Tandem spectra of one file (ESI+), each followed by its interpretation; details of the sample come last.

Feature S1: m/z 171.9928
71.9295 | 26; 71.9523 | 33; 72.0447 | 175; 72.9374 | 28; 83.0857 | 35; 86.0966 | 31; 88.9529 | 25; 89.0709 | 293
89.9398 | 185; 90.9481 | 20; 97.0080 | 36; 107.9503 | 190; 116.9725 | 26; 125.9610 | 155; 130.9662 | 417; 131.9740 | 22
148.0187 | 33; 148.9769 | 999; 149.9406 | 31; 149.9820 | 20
Likely inorganic or metal-containing ion. Estimated probability 0.80. Elutes at 182 s.

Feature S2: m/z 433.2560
81.0472 | 11; 86.0964 | 14; 179.9781 | 12; 308.6797 | 13; 380.9368 | 17; 380.9897 | 14; 397.6813 | 14; 402.7596 | 17
415.2451 | 316 C23H36NaO5+; 416.2466 | 13; 433.2556 | 999 precursor
[M+Na]+ of C23H38O6; best candidate, uncertain: ornoprostil, CCCCC(C)CC(O)C=CC1C(O)CC(=O)C1CC(=O)CCCCC(=O)OC. Estimated probability 0.52. Elutes at 185 s.
Structure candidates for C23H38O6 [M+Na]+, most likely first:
ornoprostil, CCCCC(C)CC(O)C=CC1C(O)CC(=O)C1CC(=O)CCCCC(=O)OC: 0.52
not listed: 0.48

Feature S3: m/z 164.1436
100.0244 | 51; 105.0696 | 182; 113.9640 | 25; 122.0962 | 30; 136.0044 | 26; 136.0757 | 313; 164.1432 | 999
Ion formula C11H18N+; adduct and structure open. A better scan would help confirm this. Elutes at 185 s.

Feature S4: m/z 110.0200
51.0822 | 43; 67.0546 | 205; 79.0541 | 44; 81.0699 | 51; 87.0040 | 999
Probably not a sample metabolite as such: magnesium adduct ion, MgC2H4N3O+. A better scan would help confirm this. Estimated probability 0.90. Elutes at 186 s.

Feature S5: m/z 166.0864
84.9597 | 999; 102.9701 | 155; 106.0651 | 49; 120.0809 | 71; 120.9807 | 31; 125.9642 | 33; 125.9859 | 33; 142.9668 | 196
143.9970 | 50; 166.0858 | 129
Ion formula C9H12NO2+; adduct and structure open. Much of the strong signal is not assigned to this ion. Elutes at 187 s.

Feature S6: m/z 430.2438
52.9065 | 60; 84.0809 | 82 C5H10N+ tetrahydropyridinium (piperidine type); 99.0435 | 91 C5H7O2+; 99.1224 | 71; 115.0391 | 81 C5H7O3+ (piece *C(=O)CCC(=O)OC); 120.8632 | 61; 123.1167 | 170 C9H15+; 159.0651 | 308 C7H11O4+ (piece *CCOC(=O)CCC(=O)OC)
201.1276 | 69 C14H17O+; 216.1231 | 999 C10H18NO4+; 298.6773 | 84; 320.1367 | 78; 401.4242 | 83; 410.9654 | 72; 430.2456 | 157 precursor
Likely COC(=O)CCC(=O)OCCN1C(C)(C)CC(OC(=O)CCC(=O)OC)CC1(C)C (C21H35NO8, [M+H]+). Estimated probability 0.75. Elutes at 188 s.
Structure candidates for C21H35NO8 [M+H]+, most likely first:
COC(=O)CCC(=O)OCCN1C(C)(C)CC(OC(=O)CCC(=O)OC)CC1(C)C: 0.75
not listed: 0.25

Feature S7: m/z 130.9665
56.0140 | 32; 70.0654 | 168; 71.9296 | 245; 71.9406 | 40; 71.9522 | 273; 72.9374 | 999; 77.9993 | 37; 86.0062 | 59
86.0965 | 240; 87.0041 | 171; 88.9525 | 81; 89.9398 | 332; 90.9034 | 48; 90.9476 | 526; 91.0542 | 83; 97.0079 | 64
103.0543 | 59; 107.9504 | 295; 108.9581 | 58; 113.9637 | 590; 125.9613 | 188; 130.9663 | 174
Likely inorganic or metal-containing ion. Estimated probability 0.80. Elutes at 188 s.

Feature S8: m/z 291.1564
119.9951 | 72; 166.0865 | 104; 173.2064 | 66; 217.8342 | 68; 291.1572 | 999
Ion formula probably C15H24NaO4+. A better scan would help confirm this. Elutes at 189 s.

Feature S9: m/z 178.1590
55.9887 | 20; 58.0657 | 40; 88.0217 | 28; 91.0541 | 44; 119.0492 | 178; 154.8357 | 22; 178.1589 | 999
Ion formula probably C12H20N+. Elutes at 192 s.

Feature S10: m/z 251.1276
55.0426 | 54; 205.1215 | 484 C13H17O2+; 215.1062 | 68 C14H15O2+; 233.1168 | 81 C14H17O3+; 251.1275 | 999 precursor
C14H19O4+; most likely C14H18O4 as [M+H]+. No structure assigned. Estimated probability 0.88. Elutes at 193 s.
Structure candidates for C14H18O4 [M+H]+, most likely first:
Trolox, Cc1c(C)c2c(c(C)c1O)CCC(C)(C(=O)O)O2: 0.38
Cc1c(C)c2c(c(C)c1O)C(C(=O)O)C(C)(C)O2: 0.10
Cc1c(C)c2c(c(C)c1O)CC(C)C(C(=O)O)O2: 0.05
not listed: 0.47

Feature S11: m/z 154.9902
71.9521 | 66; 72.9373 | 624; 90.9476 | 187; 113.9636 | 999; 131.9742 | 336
Likely inorganic or metal-containing ion. Estimated probability 0.80. Elutes at 196 s.

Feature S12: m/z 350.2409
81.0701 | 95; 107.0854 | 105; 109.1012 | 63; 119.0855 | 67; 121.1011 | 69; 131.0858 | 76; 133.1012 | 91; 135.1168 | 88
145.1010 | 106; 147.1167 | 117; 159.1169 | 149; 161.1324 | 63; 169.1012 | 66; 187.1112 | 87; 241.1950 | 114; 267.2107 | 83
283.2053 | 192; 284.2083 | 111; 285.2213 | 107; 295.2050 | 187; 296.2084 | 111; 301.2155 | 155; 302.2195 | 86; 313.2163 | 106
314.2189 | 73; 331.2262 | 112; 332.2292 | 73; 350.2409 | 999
Ion formula C21H33O4+; adduct and structure open. The selected precursor is its M+1 isotope peak. Estimated probability 0.98. Elutes at 197 s.

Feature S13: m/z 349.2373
81.0700 | 38 C6H9+; 107.0855 | 54 C8H11+; 109.1011 | 32 C8H13+; 119.0855 | 26 C9H11+; 121.1012 | 32 C9H13+; 131.0855 | 41 C10H11+; 133.1010 | 42 C10H13+; 135.1167 | 40 C10H15+
143.0855 | 29 C11H11+; 145.1012 | 40 C11H13+; 147.1167 | 45 C11H15+; 157.1013 | 34 C12H13+; 159.1167 | 49 C12H15+; 161.1323 | 28 C12H17+; 169.1015 | 34 C13H13+; 171.1169 | 31 C13H15+
185.1327 | 32 C14H17+; 187.1115 | 43 C13H15O+; 241.1949 | 72 C18H25+; 267.2103 | 41 C20H27+; 277.1950 | 28 C21H25+; 283.2053 | 116 C20H27O+; 285.2206 | 60 C20H29O+; 295.2049 | 117 C21H27O+
301.2155 | 90 C20H29O2+; 313.2153 | 85 C21H29O2+; 331.2265 | 83 C21H31O3+; 349.2372 | 999 precursor
[M+H]+ of C21H32O4; best candidate, uncertain: Alfadolone, CC12CC(=O)C3C(CCC4CC(O)CCC43C)C1CCC2C(=O)CO. Likely class: Steroids and steroid derivatives. Estimated probability 0.61. Elutes at 198 s.
Structure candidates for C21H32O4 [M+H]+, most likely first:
Alfadolone, CC12CC(=O)C3C(CCC4CC(O)CCC43C)C1CCC2C(=O)CO: 0.61
CC(=O)C1(O)CCC2C3CCC4CC(O)CCC4(C)C3C(=O)CC21C: 0.07
CC12CCCCC1CCC1C2C2CC3(C(O)O2)C(C(=O)CO)CCC13: 0.05
CC12CCC(O)CC1CCC1C2C(=O)CC2(C)C1CCC(=O)C2(C)O: 0.04
not listed: 0.23

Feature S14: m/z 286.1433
93.0699 | 23; 107.0491 | 207 C7H7O+ hydroxybenzyl; 121.0647 | 999 C8H9O+ (piece *CCc1ccc(O)cc1); 122.0681 | 37; 138.0913 | 329 C8H12NO+ (piece *NCCc1ccc(O)cc1); 286.1432 | 126 precursor
Likely 3-(4-hydroxyphenyl)-N-[2-(4-hydroxyphenyl)ethyl]propanamide, O=C(CCc1ccc(O)cc1)NCCc1ccc(O)cc1 (C17H19NO3, [M+H]+). Likely class: Phenols. Estimated probability 0.72. Elutes at 198 s.
Structure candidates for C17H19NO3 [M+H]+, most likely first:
3-(4-hydroxyphenyl)-N-[2-(4-hydroxyphenyl)ethyl]propanamide, O=C(CCc1ccc(O)cc1)NCCc1ccc(O)cc1: 0.72
not listed: 0.28

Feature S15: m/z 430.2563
371.2185 | 135 C21H32NaO4+; 389.2296 | 999 C21H34NaO5+; 390.2329 | 129
Ion formula probably C23H37NNaO5+. This ion alone may not settle the call. Estimated probability 0.69. Elutes at 200 s.

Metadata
Species: Rattus
Acquired on: Q Exactive
Preparation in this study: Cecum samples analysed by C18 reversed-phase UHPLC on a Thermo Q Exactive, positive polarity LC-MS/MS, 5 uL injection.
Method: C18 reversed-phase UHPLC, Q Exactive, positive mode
Material: cecum
Data set: SEED - Rat Cecum
